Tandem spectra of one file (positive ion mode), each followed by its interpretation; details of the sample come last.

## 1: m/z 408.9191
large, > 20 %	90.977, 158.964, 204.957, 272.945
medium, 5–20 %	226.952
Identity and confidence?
Reads as inorganic or metal-containing ion. Estimated probability 0.80. Retention time: 37 s.

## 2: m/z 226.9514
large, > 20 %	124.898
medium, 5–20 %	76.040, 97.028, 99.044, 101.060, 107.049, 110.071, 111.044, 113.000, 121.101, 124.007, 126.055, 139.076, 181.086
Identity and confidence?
Reads as inorganic or metal-containing ion. A better scan would help confirm this. Estimated probability 0.78. Retention time: 38 s.

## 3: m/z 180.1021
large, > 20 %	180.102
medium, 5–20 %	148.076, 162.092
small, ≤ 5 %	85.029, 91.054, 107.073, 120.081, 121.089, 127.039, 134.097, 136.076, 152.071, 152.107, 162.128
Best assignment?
Likely formula C10H13NO2 ([M+H]+, ion C10H14NO2+). Estimated probability 0.88. Retention time: 41 s.
Peak formulas, by exact mass: 180.102: C10H14NO2+ (precursor); 162.092: C10H12NO+ (loss of H2O); 152.107: C9H14NO+ (loss of CO); 152.071: C8H10NO2+ (loss of C2H4); 148.076: C9H10NO+ (loss of CH4O); 136.076: C8H10NO+ (loss of C2H4O); 134.097: C9H12N+ (loss of CH2O2); 121.089: C8H11N+•; 120.081: C8H10N+ (loss of C2H4O2); 107.073: C7H9N+•; 91.054: C7H7+ (loss of C3H7NO2); 85.029: C4H5O2+ (loss of C6H9N)
Structure candidates for C10H13NO2 [M+H]+, most likely first: fusaric acid, CCCCc1ccc(C(=O)O)nc1: 9%; 3-(5-ethyl-2-pyridinyl)propanoic acid, CCc1ccc(CCC(=O)O)nc1: 4%; something else: 87%

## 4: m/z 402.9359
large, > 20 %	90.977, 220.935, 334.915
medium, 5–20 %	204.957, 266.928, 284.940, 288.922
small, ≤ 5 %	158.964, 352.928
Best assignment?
Reads as inorganic or metal-containing ion. Estimated probability 0.80. Retention time: 35 s.

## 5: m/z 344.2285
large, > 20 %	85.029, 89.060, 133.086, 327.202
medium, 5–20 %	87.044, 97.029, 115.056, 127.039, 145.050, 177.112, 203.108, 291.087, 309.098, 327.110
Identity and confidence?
[M+NH4]+ of C14H30O8; best candidate, uncertain: heptaethylene glycol, OCCOCCOCCOCCOCCOCCOCCO. Estimated probability 0.62. Retention time: 46 s.
Peak formulas, by exact mass: 327.202: C14H31O8+ (loss of NH3); 177.112: C8H17O4+; 145.050: C6H9O4+; 133.086: C6H13O3+; 127.039: C6H7O3+; 97.029: C5H5O2+; 89.060: C4H9O2+; 87.044: C4H7O2+; 85.029: C4H5O2+
Structure candidates for C14H30O8 [M+NH4]+, most likely first: heptaethylene glycol, OCCOCCOCCOCCOCCOCCOCCO: 62%; something else: 38%

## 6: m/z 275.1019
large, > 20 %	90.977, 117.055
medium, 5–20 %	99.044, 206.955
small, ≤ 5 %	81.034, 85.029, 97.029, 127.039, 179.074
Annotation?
Low-mass fragments fit 117.055 C5H9O3+, 99.044 C5H7O2+. Formula: undetermined. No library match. Retention time: 36 s.

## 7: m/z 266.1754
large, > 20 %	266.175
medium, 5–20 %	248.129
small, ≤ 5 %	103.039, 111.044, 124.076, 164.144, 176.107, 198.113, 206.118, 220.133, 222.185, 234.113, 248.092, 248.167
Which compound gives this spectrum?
Best ion formula, uncertain: C15H24NO3+. Retention time: 41 s.

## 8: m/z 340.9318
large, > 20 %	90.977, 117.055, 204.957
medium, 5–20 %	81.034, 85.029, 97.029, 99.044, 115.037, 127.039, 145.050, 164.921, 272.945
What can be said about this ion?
Reads as inorganic or metal-containing ion. Estimated probability 0.80. Retention time: 37 s.

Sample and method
Source given for the study: Ocean Environmental Samples
Acquired on: Q Exactive
Method: Q Exactive LC-MS
Title: 220420 PlumesBlooms EnvMetabOrbi
